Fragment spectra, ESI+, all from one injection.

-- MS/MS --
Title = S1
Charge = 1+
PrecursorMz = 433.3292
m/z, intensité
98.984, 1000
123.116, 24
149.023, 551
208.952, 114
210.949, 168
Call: Best ion formula, uncertain: C27H45O4+. Much of the strong signal is not assigned to this ion. tR 64.2 min.

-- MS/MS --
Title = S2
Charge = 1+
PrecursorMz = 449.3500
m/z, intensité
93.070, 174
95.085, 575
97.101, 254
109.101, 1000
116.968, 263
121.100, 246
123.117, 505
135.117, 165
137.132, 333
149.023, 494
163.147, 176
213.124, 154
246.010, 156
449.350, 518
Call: Candidate ion formulas, none certain: C30H45N2O+, score 0.44. Low-mass fragments fit 137.132 C10H17+, 135.117 C10H15+, 123.117 C9H15+, 121.100 C9H13+, 109.101 C8H13+, 97.101 C7H13+, 95.085 C7H11+, 93.070 C7H9+. tR 64.5 min.

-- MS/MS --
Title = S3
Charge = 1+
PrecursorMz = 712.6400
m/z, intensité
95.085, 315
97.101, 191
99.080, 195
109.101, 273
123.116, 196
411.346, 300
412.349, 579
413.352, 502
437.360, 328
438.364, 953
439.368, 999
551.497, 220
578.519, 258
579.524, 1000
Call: Best ion formula, uncertain: C43H86NO6+. tR 64.9 min.

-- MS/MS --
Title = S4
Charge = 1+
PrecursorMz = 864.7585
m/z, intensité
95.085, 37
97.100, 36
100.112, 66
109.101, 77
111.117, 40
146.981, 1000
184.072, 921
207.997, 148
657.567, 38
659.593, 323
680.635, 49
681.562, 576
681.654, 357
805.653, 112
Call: Low-mass fragments fit 109.101 C8H13+, 100.112 C6H14N+. tR 64.9 min.

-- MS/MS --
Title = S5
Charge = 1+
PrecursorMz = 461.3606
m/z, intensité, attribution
100.112, 59, 
107.027, 22, 
109.101, 22, 
111.095, 24, 
123.041, 30, 
149.023, 1000, C8H5O3+
181.082, 24, 
195.098, 27, 
255.119, 74, 
262.325, 21, 
270.043, 25, 
329.157, 47, 
387.170, 35, 
447.332, 38, 
Call: C29H49O4+; most likely C29H48O4 as [M+H]+. No structure assigned. Likely class: Benzene and substituted derivatives. tR 65.0 min.
Ranked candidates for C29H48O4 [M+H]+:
1-O-decyl 2-O-undecyl benzene-1,2-dicarboxylate, CCCCCCCCCCCOC(=O)c1ccccc1C(=O)OCCCCCCCCCC 16%
2-henicosoxycarbonylbenzoic acid, CCCCCCCCCCCCCCCCCCCCCOC(=O)c1ccccc1C(=O)O 10%
2-O-heptan-2-yl 1-O-tetradecyl benzene-1,2-dicarboxylate, CCCCCCCCCCCCCCOC(=O)c1ccccc1C(=O)OC(C)CCCCC 3%
none of these 71%

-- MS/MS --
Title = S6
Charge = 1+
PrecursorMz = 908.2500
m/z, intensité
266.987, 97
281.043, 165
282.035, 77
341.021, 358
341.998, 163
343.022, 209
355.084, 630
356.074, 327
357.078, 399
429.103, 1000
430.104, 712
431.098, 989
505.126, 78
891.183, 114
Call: Likely siloxane background ion. This scan alone may not settle the call. tR 65.2 min.

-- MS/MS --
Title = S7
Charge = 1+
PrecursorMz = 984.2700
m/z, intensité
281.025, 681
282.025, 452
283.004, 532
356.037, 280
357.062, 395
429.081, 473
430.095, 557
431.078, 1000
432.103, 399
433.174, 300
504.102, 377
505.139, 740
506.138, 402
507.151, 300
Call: Likely siloxane background ion. This scan alone may not settle the call. tR 66.4 min.

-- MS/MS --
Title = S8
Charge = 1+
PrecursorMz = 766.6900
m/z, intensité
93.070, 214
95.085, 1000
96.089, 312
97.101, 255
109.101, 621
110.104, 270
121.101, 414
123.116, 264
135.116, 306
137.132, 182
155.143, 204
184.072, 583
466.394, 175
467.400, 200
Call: Low-mass fragments fit 155.143 C10H19O+, 137.132 C10H17+, 135.116 C10H15+, 123.116 C9H15+, 121.101 C9H13+, 109.101 C8H13+, 97.101 C7H13+, 95.085 C7H11+, 93.070 C7H9+. tR 66.5 min.

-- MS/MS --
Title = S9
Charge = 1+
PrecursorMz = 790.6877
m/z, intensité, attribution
184.002, 28, 
491.461, 63, 
493.488, 97, 
519.478, 1000, C34H63O3+
520.375, 23, 
545.527, 30, 
547.481, 470, 
573.509, 138, 
575.550, 21, 
601.537, 38, 
605.568, 76, 
755.666, 24, 
773.729, 274, 
Call: Composition C49H92NO6+; not identified further. Likely class: Glycerolipids. This scan alone may not settle the call. tR 66.5 min.

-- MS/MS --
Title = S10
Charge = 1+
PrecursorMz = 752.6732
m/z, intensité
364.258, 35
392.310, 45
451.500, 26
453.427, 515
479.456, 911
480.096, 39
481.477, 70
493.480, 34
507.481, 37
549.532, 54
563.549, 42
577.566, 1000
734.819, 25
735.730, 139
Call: Composition C46H90NO6+; not identified further. This scan alone may not settle the call. tR 67.1 min.

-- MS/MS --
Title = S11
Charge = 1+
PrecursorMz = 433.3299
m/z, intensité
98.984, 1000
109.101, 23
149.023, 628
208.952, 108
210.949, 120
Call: Best ion formula, uncertain: C27H45O4+. Much of the strong signal is not assigned to this ion. tR 67.1 min.

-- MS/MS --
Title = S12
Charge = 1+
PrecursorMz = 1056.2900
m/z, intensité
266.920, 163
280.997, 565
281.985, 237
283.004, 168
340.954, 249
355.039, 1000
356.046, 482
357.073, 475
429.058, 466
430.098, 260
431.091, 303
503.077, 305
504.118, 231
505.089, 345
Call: Likely siloxane background ion. This scan alone may not settle the call. tR 67.4 min.

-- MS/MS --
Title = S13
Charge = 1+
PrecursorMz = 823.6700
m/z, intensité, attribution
93.070, 130, C7H9+
95.085, 424, C7H11+
97.101, 203, C7H13+
109.101, 218, C8H13+
111.117, 138, C8H15+
121.101, 385, C9H13+
123.116, 181, C9H15+
135.116, 347, C10H15+
149.132, 146, C11H17+
237.220, 285, C16H29O+
519.438, 128, 
547.469, 949, 
569.452, 462, C35H62NaO4+
823.675, 1000, precursor
Call: Best ion formula, uncertain: C51H92NaO6+. tR 67.8 min.

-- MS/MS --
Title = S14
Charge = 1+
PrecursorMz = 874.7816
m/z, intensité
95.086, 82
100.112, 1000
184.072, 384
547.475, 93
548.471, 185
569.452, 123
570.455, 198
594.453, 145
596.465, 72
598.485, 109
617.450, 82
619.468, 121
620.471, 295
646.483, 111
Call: Low-mass fragments fit 100.112 C6H14N+, 95.086 C7H11+. tR 67.8 min.

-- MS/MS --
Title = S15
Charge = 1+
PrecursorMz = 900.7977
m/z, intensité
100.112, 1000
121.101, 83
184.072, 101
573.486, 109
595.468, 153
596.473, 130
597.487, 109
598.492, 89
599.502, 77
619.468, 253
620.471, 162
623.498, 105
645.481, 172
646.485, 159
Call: Best ion formula, uncertain: C57H106NO6+. tR 67.9 min.

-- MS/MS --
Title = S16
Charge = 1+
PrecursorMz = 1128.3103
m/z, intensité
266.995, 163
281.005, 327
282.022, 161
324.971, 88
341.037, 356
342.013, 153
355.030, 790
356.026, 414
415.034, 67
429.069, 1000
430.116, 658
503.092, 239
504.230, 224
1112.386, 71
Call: Likely siloxane background ion. This scan alone may not settle the call. tR 68.2 min.

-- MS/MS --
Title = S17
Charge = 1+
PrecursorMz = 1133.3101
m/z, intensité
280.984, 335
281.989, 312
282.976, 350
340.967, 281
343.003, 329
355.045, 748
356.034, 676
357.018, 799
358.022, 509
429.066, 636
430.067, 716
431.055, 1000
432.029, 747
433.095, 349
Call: Likely siloxane background ion. This scan alone may not settle the call. tR 68.2 min.

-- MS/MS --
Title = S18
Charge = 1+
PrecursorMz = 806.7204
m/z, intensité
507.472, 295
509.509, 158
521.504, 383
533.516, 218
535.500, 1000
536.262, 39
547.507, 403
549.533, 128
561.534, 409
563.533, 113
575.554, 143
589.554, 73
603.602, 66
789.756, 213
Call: Composition C50H96NO6+; not identified further. This scan alone may not settle the call. tR 68.3 min.

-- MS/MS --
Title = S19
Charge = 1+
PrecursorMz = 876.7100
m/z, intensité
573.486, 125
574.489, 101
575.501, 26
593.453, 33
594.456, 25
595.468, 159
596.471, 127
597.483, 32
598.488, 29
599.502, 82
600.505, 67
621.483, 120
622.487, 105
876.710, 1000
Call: Best ion formula, uncertain: C55H96NaO6+. tR 68.3 min.

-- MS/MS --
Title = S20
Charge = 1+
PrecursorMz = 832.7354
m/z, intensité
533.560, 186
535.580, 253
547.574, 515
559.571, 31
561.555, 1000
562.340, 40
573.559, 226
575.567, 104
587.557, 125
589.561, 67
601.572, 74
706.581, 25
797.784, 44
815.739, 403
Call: Best ion formula, uncertain: C52H98NO6+. This scan alone may not settle the call. tR 68.4 min.

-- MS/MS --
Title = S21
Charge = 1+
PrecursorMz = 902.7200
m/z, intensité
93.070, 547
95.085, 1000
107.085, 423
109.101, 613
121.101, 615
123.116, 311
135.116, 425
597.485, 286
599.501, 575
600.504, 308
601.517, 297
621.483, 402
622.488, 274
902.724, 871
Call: Low-mass fragments fit 135.116 C10H15+, 123.116 C9H15+, 121.101 C9H13+, 109.101 C8H13+, 107.085 C8H11+, 95.085 C7H11+, 93.070 C7H9+. tR 68.6 min.

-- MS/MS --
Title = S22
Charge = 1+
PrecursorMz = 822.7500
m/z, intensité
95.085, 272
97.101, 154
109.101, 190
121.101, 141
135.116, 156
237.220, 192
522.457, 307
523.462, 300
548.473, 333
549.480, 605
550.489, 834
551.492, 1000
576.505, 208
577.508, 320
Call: Composition C51H100NO6+; not identified further. This scan alone may not settle the call. tR 68.6 min.

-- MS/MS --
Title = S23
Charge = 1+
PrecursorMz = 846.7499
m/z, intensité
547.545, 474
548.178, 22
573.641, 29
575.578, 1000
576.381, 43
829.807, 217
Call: Composition C53H100NO6+; not identified further. This scan alone may not settle the call. tR 68.8 min.

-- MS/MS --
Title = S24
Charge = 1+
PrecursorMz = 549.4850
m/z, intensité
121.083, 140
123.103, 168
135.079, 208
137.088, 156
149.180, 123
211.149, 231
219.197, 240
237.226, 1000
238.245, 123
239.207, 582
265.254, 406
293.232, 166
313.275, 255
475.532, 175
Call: Composition C35H65O4+; not identified further. This scan alone may not settle the call. tR 68.8 min.

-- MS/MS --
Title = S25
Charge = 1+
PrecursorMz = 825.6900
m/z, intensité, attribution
95.085, 27, C7H11+
109.101, 21, C8H13+
237.220, 27, C16H29O+
521.455, 60, C33H61O4+
543.437, 53, 
547.470, 86, 
549.485, 199, 
550.489, 23, 
569.452, 96, C35H62NaO4+
571.468, 172, 
572.470, 23, 
575.501, 55, 
597.483, 55, C37H66NaO4+
825.691, 1000, precursor
Call: Best ion formula, uncertain: C51H94NaO6+. tR 68.8 min.

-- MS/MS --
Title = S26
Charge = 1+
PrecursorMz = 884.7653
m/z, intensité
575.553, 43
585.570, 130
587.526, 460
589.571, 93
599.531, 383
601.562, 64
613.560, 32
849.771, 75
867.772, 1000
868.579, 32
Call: Best ion formula, uncertain: C56H102NO6+. tR 68.8 min.

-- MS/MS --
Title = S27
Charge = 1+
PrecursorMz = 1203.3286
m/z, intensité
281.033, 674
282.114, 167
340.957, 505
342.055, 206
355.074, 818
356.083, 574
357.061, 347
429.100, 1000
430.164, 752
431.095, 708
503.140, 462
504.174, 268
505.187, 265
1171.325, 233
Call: Likely siloxane background ion. This scan alone may not settle the call. tR 68.8 min.

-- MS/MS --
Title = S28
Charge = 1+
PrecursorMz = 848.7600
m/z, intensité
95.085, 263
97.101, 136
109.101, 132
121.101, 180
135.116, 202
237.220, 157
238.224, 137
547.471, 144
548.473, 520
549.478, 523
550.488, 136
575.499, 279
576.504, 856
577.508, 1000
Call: Low-mass fragments fit 135.116 C10H15+, 121.101 C9H13+, 109.101 C8H13+, 97.101 C7H13+, 95.085 C7H11+. tR 68.8 min.

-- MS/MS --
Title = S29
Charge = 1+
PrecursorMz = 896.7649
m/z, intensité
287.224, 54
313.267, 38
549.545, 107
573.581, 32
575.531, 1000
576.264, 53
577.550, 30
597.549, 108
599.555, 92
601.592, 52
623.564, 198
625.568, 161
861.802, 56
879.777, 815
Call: Best ion formula, uncertain: C57H102NO6+. tR 68.9 min.

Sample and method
Sample origin: Mus musculus
Acquired on: LTQ Orbitrap Velos
Material: lung
Treatment: mock infection (PBS)
Method: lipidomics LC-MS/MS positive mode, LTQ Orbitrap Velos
Time: 4 days
Dataset: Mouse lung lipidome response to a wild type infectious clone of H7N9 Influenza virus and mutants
Tags: omics, lipidomics, H7N9
